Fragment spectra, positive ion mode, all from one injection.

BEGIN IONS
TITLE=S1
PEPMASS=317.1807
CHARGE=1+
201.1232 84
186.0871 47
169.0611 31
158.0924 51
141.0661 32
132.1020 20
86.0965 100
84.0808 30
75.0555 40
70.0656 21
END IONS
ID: Main product ions: 201.1232 C9H17N2O3+, 86.0965 C5H12N+. Ion C13H25N4O5+, likely [M+H]+ of C13H24N4O5; structure open. RT 36 s.

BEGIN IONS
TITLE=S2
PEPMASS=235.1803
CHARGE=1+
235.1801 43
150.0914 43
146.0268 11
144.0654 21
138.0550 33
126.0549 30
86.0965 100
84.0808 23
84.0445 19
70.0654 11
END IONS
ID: Fragments: 150.0914 C9H12NO+, 86.0965 C5H12N+. Ion formula probably C14H23N2O+. RT 20 s.

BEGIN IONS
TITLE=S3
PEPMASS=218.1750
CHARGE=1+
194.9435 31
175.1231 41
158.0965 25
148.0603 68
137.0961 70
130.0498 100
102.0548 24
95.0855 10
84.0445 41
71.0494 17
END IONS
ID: Ion formula probably C11H24NO3+. Much of the strong signal is not assigned to this ion. RT 43 s.

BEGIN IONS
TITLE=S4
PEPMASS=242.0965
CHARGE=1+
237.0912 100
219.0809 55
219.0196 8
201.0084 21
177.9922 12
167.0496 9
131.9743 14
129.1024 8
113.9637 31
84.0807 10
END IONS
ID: Low-mass fragments fit 129.1024 C6H13N2O+, 84.0807 C5H10N+. RT 62 s.

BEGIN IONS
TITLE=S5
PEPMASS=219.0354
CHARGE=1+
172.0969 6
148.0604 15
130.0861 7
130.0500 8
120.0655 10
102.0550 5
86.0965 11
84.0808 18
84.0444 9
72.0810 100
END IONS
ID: Not annotated. RT 19 s.

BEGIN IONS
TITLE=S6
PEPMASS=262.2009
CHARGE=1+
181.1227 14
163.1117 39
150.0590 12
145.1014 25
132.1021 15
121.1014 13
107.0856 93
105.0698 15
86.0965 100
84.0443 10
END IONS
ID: Low-mass fragments fit 132.1021 C6H14NO2+, 86.0965 C5H12N+. Often a marker: 86.0965 (leucine or isoleucine immonium); isomers are possible. Candidate ion formulas, none certain: C13H28NO4+ (90% of fragment height). RT 53 s.

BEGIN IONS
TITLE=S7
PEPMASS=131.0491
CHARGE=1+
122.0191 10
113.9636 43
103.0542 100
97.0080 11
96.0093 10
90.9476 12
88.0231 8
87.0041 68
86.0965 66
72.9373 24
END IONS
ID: Neutral losses: CO to 103.0542. Low-mass fragments fit 103.0542 C8H7+. RT 30 s.

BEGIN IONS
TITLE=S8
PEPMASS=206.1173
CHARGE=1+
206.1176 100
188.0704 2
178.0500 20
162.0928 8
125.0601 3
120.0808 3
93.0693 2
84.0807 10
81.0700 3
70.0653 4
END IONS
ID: Ion formula probably C12H16NO2+. RT 47 s.

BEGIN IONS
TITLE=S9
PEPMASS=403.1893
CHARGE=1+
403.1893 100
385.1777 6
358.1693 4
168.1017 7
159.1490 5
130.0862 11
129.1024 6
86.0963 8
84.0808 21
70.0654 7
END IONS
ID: Neutral losses: CH3NO to 358.1693. Low-mass fragments fit 130.0862 C6H12NO2+, 86.0963 C5H12N+, 84.0808 C5H10N+. Often a marker: 86.0963 (leucine or isoleucine immonium), 84.0808 (lysine or pipecolate immonium); isomers are possible. Candidate ion formulas, none certain: C21H28ClN4O2+ (96% of fragment height). RT 24 s.

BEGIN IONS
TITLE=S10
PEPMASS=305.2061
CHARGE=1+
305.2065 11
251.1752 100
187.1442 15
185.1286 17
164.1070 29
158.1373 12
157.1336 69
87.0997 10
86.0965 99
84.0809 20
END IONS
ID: Neutral losses: 3 H2O to 251.1752. Low-mass fragments fit 157.1336 C8H17N2O+, 86.0965 C5H12N+, 84.0809 C5H10N+. Often a marker: 86.0965 (leucine or isoleucine immonium), 84.0809 (lysine or pipecolate immonium); isomers are possible. Candidate ion formulas, none certain: C14H29N2O5+ (82% of fragment height). RT 31 s.

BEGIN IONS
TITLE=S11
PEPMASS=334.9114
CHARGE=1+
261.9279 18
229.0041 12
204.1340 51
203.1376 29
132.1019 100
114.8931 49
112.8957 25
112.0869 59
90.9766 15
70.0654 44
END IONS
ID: Low-mass fragments fit 132.1019 C6H14NO2+, 112.0869 C5H10N3+, 70.0654 C4H8N+. Often a marker: 70.0654 (proline immonium); isomers are possible. RT 16 s.

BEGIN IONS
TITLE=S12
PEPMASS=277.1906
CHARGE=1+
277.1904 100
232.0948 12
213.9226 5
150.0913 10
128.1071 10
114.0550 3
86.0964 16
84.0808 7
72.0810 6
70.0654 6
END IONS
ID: Ion formula probably C16H25N2O2+. RT 45 s.

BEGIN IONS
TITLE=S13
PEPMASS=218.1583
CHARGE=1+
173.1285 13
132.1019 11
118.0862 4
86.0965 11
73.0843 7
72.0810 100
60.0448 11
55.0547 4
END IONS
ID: Low-mass fragments fit 86.0965 C5H12N+, 72.0810 C4H10N+, 60.0448 C2H6NO+. RT 29 s.

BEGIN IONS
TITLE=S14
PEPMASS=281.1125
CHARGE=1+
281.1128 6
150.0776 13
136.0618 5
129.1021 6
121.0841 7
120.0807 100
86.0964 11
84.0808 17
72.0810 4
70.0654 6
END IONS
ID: [M+H]+ of C13H16N2O5; probably H-phe-asp-oh, NC(Cc1ccccc1)C(=O)NC(CC(=O)O)C(=O)O or a near isomer. RT 29 s.
Chance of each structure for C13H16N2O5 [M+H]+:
- H-phe-asp-oh, NC(Cc1ccccc1)C(=O)NC(CC(=O)O)C(=O)O 71%
- something else 29%

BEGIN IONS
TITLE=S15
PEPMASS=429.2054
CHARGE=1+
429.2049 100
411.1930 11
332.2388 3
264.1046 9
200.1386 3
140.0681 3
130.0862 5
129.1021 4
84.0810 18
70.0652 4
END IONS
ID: Low-mass fragments fit 130.0862 C6H12NO2+, 129.1021 C6H13N2O+, 84.0810 C5H10N+. Often a marker: 84.0810 (lysine or pipecolate immonium); isomers are possible. Candidate ion formulas, none certain: C20H33N2O6S+ (80% of fragment height). RT 51 s.

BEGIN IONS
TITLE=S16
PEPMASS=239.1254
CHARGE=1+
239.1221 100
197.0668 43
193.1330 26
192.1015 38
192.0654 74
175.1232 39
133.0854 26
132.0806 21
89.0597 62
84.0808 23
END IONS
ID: Low-mass fragments fit 132.0806 C9H10N+, 89.0597 C4H9O2+, 84.0808 C5H10N+. Often a marker: 89.0597 (polyethylene glycol unit), 84.0808 (lysine or pipecolate immonium); isomers are possible. RT 50 s.

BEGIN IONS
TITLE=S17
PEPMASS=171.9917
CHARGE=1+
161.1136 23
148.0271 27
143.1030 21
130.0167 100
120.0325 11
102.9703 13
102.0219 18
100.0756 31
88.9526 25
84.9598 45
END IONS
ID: Unassigned. RT 14 s.

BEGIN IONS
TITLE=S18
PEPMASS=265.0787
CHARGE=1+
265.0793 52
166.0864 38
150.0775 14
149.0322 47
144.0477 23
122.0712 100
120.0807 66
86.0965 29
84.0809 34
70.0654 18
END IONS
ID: Ion formula C10H14N2NaO5+; adduct and structure open. RT 30 s.

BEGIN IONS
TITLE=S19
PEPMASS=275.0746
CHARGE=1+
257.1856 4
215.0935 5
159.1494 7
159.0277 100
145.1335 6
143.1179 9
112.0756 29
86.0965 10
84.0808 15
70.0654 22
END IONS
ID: [M+Na]+ of C10H12N4O4, probably Deoxyinosine, O=c1[nH]cnc2c1ncn2C1CC(O)C(CO)O1. RT 26 s.
Chance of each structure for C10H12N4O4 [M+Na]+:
- Deoxyinosine, O=c1[nH]cnc2c1ncn2C1CC(O)C(CO)O1 71%
- something else 29%

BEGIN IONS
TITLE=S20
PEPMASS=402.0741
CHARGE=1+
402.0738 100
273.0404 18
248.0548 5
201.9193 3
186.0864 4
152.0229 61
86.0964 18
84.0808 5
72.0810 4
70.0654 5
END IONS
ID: Low-mass fragments fit 86.0964 C5H12N+, 84.0808 C5H10N+, 70.0654 C4H8N+. Often a marker: 86.0964 (leucine or isoleucine immonium); isomers are possible. RT 51 s.

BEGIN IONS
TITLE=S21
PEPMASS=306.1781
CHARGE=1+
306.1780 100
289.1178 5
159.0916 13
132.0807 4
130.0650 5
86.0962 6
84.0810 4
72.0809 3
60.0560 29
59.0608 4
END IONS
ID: Low-mass fragments fit 86.0962 C5H12N+, 84.0810 C5H10N+, 59.0608 C2H7N2+. Often a marker: 86.0962 (leucine or isoleucine immonium); isomers are possible. RT 41 s.

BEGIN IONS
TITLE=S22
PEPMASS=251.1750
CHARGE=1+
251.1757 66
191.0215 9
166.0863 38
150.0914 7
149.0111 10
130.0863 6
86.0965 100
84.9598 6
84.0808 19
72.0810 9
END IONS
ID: Ion C14H23N2O2+, likely [M+H]+ of C14H22N2O2; structure open. RT 17 s.

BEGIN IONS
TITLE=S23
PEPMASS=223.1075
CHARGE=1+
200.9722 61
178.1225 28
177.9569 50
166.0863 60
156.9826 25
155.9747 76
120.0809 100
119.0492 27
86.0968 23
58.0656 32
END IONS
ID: Main product ions: 166.0863 C9H12NO2+, 120.0809 C8H10N+, 119.0492 C8H7O+, 86.0968 C5H12N+, 58.0656 C3H8N+. [M+H]+ of C11H14N2O3; probably Glycyl-phenylalanine, NCC(=O)NC(Cc1ccccc1)C(=O)O or a near isomer. RT 54 s.
Chance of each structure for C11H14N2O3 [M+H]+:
- Glycyl-phenylalanine, NCC(=O)NC(Cc1ccccc1)C(=O)O 85%
- something else 15%

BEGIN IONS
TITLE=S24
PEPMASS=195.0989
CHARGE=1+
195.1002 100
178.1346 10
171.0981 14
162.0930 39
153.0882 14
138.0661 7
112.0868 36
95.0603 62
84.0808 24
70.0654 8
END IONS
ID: Neutral losses: C2H2O to 153.0882. Low-mass fragments fit 112.0868 C5H10N3+, 84.0808 C5H10N+, 70.0654 C4H8N+. Often a marker: 84.0808 (lysine or pipecolate immonium); isomers are possible. RT 43 s.

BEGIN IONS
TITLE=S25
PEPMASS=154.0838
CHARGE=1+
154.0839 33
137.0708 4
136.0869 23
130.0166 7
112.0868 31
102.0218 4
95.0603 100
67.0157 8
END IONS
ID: Ion formula C6H13NNaO2+; adduct and structure open. Another ion of the same compound would help confirm this. Much of the strong signal is not assigned to this ion. RT 16 s.

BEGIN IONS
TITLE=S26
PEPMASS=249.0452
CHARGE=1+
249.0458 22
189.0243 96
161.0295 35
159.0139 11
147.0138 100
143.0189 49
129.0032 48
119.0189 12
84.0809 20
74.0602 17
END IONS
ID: Neutral losses: C2H4O2 to 189.0243. RT 19 s.

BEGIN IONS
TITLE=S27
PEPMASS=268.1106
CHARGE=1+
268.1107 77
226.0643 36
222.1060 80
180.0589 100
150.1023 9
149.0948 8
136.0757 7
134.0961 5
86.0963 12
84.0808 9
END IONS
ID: Neutral losses: C3H6 to 226.0643, CH2O2 to 222.1060. Low-mass fragments fit 150.1023 C8H12N3+, 86.0963 C5H12N+, 84.0808 C5H10N+. Candidate ion formulas, none certain: C12H18N3O2S+ (94% of fragment height). RT 47 s.

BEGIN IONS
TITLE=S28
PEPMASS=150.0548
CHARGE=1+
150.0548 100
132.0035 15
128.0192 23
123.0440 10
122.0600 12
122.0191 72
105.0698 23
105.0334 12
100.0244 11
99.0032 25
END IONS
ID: Neutral losses: HCN to 123.0440, CO to 122.0600, CH3NO to 105.0334. Ion formula probably C8H8NO2+. This spectrum alone may not be enough to confirm it. RT 42 s.

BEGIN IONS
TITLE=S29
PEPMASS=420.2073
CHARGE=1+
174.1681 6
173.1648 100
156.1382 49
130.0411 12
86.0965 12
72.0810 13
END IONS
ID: Low-mass fragments fit 173.1648 C9H21N2O+, 156.1382 C9H18NO+, 72.0810 C4H10N+. Candidate ion formulas, none certain: C28H26N3O+ (84% of fragment height). Top candidate: [M+H]+ of C28H25N3O. RT 37 s.

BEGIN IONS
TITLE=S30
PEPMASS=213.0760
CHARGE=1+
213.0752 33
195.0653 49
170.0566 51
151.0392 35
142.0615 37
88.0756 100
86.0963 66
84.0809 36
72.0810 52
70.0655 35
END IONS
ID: Neutral losses: H2O to 195.0653. Low-mass fragments fit 70.0655 C4H8N+. Often a marker: 70.0655 (proline immonium); isomers are possible. RT 46 s.

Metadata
Species: Homo sapiens
Acquired on: Q Exactive
Sample metadata: method: C18 RP UHPLC positive, Q Exactive; material: stool; treatment: stored dry (no buffer)
Project: Neurogerm Core buffer-stored samples.
Repository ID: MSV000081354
